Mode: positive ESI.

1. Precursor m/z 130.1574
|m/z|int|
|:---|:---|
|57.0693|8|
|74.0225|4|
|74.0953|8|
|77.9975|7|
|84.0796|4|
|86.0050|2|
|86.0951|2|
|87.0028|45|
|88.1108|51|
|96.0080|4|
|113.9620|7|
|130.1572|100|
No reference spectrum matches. No confident formula. Losses from the precursor: C3H6 to 88.1108, C4H8 to 74.0953. Small ions: 57.0693 C4H9+. Retention 8.0 min.

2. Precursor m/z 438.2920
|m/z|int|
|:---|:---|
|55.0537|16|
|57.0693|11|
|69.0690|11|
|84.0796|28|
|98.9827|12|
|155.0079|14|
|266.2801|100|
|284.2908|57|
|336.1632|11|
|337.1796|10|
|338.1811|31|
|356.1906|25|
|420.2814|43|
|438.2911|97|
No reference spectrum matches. No confident formula. Losses from the precursor: H2O to 420.2814. Small ions: 57.0693 C4H9+, 55.0537 C4H7+. Retention 8.1 min.

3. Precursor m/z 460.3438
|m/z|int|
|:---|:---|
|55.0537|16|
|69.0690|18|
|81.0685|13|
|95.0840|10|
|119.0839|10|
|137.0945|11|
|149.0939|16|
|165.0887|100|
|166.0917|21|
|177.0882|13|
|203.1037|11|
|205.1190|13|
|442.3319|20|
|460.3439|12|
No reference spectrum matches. No confident formula. Losses from the precursor: H2O to 442.3319. Small ions: 55.0537 C4H7+. Retention 8.7 min.

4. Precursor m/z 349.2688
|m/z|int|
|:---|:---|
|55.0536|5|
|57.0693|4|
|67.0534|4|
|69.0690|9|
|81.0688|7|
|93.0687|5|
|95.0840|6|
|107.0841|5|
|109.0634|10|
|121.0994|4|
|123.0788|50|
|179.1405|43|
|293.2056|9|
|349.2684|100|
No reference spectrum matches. No confident formula. Losses from the precursor: C4H8 to 293.2056. Small ions: 57.0693 C4H9+, 55.0536 C4H7+. Retention 8.2 min.

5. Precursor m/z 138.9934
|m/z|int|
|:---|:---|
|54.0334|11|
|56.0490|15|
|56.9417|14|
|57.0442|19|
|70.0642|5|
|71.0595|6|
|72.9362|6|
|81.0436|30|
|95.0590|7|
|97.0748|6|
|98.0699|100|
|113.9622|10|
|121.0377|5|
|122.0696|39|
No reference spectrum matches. No confident formula. Retention 8.8 min.

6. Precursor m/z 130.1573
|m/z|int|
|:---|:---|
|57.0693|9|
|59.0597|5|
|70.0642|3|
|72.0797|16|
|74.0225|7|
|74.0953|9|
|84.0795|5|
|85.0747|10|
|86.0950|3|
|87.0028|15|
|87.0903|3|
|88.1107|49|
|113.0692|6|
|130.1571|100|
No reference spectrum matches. No confident formula. Losses from the precursor: C3H6 to 88.1107, C4H8 to 74.0953. Small ions: 57.0693 C4H9+. Retention 9.0 min.

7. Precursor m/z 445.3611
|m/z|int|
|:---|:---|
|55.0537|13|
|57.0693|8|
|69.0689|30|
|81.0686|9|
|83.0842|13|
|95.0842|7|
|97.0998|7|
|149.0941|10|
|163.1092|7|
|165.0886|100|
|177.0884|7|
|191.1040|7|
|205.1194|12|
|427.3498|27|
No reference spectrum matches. No confident formula. Losses from the precursor: H2O to 427.3498. Small ions: 57.0693 C4H9+, 55.0537 C4H7+. Retention 8.9 min.

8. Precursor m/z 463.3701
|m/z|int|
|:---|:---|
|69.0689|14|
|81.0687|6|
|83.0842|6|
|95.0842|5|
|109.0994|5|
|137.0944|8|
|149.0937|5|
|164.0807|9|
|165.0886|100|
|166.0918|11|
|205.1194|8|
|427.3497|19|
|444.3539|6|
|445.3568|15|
Tentative composition C29H49O4+. The selected precursor is its M+2 isotope peak. Retention 8.9 min.

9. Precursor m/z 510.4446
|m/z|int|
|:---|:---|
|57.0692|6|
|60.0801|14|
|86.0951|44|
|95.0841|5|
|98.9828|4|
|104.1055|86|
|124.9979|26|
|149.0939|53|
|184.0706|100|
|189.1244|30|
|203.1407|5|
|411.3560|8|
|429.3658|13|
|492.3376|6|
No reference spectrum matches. No confident formula. Small ions: 60.0801 C3H10N+, 57.0692 C4H9+. Retention 7.7 min.

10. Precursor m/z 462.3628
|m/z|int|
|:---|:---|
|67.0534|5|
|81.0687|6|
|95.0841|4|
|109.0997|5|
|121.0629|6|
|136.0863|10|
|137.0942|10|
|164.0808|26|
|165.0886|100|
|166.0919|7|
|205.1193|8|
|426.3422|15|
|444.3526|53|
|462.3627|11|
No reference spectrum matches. No confident formula. Losses from the precursor: H2O to 444.3526, 2 H2O to 426.3422. Small ions: 136.0863 C7H10N3+. Retention 8.8 min.

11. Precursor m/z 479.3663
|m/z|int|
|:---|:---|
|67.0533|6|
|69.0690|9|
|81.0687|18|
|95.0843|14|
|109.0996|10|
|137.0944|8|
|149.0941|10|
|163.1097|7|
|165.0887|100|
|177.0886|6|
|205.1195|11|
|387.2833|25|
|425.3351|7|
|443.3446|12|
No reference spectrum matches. No confident formula. Losses from the precursor: 2 H2O to 443.3446. Retention 8.0 min.

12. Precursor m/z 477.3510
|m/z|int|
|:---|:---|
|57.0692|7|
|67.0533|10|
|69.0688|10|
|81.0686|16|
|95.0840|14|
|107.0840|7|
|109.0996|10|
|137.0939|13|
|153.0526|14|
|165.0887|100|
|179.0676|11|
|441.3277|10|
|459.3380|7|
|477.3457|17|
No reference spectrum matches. No confident formula. Small ions: 57.0692 C4H9+. Retention 8.4 min.

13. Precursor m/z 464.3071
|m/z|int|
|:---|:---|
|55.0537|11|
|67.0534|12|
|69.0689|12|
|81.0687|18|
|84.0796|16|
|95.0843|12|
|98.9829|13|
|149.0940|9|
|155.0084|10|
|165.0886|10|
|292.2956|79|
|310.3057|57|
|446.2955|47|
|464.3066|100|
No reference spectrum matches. No confident formula. Losses from the precursor: H2O to 446.2955. Small ions: 55.0537 C4H7+. Retention 7.8 min.

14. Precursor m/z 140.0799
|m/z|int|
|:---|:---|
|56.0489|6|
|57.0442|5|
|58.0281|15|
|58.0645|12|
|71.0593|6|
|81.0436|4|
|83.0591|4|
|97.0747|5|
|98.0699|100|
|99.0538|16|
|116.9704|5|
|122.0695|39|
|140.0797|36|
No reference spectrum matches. No confident formula. Losses from the precursor: H2O to 122.0695, C2H2O to 98.0699. Small ions: 58.0645 C3H8N+, 58.0281 C2H4NO+, 56.0489 C3H6N+. Retention 9.0 min.

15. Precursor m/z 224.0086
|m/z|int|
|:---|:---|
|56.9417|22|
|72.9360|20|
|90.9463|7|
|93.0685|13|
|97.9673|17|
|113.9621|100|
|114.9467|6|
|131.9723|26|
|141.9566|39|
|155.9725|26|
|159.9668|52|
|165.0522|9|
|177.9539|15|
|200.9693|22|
Reads as inorganic or metal-containing ion. Retention 8.9 min.

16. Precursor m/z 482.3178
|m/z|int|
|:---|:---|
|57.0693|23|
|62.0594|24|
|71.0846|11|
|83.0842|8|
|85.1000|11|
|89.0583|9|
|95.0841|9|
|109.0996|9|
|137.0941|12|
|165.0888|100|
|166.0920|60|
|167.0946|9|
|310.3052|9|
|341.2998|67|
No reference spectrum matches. No confident formula. Losses from the precursor: C2H8NO4P to 341.2998. Small ions: 62.0594 C2H8NO+, 57.0693 C4H9+. Retention 8.5 min.

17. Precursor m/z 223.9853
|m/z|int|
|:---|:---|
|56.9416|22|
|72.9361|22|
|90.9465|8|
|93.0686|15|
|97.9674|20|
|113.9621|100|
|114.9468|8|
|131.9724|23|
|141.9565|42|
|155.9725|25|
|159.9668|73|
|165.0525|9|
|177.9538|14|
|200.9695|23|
Reads as inorganic or metal-containing ion. Retention 8.9 min.

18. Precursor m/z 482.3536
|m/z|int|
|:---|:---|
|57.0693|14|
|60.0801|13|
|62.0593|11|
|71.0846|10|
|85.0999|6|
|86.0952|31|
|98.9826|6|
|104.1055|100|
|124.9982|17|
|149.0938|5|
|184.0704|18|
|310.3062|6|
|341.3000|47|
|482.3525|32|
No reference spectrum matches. No confident formula. Small ions: 62.0593 C2H8NO+, 60.0801 C3H10N+, 57.0693 C4H9+. Retention 8.1 min.

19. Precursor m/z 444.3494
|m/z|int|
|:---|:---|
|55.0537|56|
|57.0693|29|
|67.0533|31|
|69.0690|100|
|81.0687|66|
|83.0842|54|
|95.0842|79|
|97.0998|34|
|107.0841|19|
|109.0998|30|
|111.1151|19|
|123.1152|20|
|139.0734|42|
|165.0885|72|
Tentative composition C28H46NO3+. The call may need more than this one scan. Retention 8.7 min.

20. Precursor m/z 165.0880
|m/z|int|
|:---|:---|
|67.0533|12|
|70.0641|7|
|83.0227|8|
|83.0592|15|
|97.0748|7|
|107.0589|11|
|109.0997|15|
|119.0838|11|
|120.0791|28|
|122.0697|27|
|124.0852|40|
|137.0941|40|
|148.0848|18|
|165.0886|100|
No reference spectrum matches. No confident formula. Losses from the precursor: CO to 137.0941. Retention 8.9 min.

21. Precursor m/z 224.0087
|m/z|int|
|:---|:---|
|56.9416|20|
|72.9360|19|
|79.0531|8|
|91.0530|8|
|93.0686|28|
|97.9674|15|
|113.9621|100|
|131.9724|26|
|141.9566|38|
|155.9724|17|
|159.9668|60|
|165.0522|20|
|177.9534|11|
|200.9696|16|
Reads as inorganic or metal-containing ion. Retention 8.4 min.

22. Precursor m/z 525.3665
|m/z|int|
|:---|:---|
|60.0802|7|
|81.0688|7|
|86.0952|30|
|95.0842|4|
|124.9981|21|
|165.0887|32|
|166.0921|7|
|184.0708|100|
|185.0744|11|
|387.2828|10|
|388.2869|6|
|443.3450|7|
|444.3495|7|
Tentative composition C25H54N2O7P+. Retention 8.0 min.

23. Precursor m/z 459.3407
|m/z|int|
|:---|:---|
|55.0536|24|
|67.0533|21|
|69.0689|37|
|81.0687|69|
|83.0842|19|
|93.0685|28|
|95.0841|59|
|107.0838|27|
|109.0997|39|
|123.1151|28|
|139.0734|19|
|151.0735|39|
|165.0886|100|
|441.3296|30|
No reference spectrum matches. No confident formula. Losses from the precursor: H2O to 441.3296. Small ions: 55.0536 C4H7+. Retention 7.7 min.

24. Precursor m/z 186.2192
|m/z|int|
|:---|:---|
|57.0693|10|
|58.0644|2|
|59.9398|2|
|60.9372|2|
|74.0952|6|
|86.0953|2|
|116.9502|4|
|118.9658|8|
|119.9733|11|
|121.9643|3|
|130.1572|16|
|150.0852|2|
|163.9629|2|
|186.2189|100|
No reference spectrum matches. No confident formula. Losses from the precursor: C4H8 to 130.1572. Small ions: 58.0644 C3H8N+, 57.0693 C4H9+. Retention 8.4 min.

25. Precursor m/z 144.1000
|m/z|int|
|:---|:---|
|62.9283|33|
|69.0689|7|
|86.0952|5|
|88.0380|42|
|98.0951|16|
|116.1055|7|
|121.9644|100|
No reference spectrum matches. No confident formula. Losses from the precursor: CH2O2 to 98.0951, C4H8 to 88.0380. Retention 8.1 min.

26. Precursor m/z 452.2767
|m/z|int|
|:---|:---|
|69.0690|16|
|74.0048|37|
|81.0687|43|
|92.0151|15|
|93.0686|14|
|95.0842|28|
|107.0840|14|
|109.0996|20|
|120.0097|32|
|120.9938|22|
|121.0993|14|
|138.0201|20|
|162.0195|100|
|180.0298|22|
Composition C21H43NO7P+; not identified further. A better scan would help confirm this. Retention 7.7 min.

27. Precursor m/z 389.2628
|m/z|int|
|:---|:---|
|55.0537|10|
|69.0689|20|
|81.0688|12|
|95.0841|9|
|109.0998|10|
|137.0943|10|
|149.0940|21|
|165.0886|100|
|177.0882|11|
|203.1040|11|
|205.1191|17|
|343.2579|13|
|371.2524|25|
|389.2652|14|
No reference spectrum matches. No confident formula. Losses from the precursor: H2O to 371.2524, CH2O2 to 343.2579. Small ions: 55.0537 C4H7+. Retention 7.8 min.

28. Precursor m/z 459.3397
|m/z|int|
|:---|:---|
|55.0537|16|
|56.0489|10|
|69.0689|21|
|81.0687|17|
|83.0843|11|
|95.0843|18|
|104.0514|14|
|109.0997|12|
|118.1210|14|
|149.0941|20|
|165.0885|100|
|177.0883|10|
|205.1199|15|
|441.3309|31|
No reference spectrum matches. No confident formula. Small ions: 56.0489 C3H6N+, 55.0537 C4H7+. Retention 8.6 min.

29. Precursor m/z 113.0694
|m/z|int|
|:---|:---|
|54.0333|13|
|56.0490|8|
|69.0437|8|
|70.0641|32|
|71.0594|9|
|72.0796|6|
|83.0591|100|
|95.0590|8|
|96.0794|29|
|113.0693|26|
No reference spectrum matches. No confident formula. Losses from the precursor: CH2O to 83.0591, HNCO to 70.0641. Small ions: 56.0490 C3H6N+, 54.0333 C3H4N+. Retention 9.0 min.

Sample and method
Source: Mus musculus
Mass spectrometer: Q Exactive
Data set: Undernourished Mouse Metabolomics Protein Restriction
